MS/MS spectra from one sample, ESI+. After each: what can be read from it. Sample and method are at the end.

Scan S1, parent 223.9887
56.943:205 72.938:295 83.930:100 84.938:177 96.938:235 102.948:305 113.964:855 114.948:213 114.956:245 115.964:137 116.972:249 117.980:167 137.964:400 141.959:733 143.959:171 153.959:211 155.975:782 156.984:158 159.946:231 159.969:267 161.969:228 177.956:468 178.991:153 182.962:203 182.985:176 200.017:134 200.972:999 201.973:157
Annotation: Likely inorganic or metal-containing ion. (p = 0.80). tR 359 s.

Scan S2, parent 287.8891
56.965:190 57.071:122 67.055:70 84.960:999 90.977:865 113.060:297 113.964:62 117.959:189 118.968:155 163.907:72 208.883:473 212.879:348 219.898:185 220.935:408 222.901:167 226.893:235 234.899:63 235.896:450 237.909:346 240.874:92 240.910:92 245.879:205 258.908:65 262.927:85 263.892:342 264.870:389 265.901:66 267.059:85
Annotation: Likely inorganic or metal-containing ion. (p = 0.80). tR 358 s.

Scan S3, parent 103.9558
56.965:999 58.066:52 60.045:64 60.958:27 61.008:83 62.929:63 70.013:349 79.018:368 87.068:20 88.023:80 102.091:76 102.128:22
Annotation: Formula: undetermined. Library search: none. tR 359 s.

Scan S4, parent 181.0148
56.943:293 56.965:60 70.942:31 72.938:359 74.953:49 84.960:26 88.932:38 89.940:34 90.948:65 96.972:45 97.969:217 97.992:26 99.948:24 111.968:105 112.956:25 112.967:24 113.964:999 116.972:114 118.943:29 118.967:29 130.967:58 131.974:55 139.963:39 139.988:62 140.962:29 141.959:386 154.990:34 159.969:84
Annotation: Likely inorganic or metal-containing ion. (p = 0.80). tR 358 s.

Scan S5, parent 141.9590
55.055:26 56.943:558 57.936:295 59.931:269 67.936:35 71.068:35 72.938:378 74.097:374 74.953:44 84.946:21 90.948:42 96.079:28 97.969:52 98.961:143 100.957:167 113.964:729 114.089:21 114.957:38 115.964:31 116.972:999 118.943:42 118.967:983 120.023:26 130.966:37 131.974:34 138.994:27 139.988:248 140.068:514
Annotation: Likely inorganic or metal-containing ion. (p = 0.80). tR 358 s.

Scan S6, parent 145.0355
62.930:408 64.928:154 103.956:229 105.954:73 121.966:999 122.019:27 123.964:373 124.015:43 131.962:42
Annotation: Likely inorganic or metal-containing ion. This scan alone may not settle the call. (p = 0.78). tR 358 s.

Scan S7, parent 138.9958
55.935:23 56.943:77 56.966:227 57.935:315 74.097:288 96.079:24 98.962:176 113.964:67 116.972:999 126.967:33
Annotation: Likely inorganic or metal-containing ion. (p = 0.80). tR 357 s.

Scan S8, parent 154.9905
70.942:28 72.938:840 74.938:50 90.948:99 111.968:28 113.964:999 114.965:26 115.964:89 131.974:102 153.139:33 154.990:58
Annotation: Likely inorganic or metal-containing ion. (p = 0.80). tR 359 s.

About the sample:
Acquired on: Q Exactive Plus
Run type: pooled QC
Method: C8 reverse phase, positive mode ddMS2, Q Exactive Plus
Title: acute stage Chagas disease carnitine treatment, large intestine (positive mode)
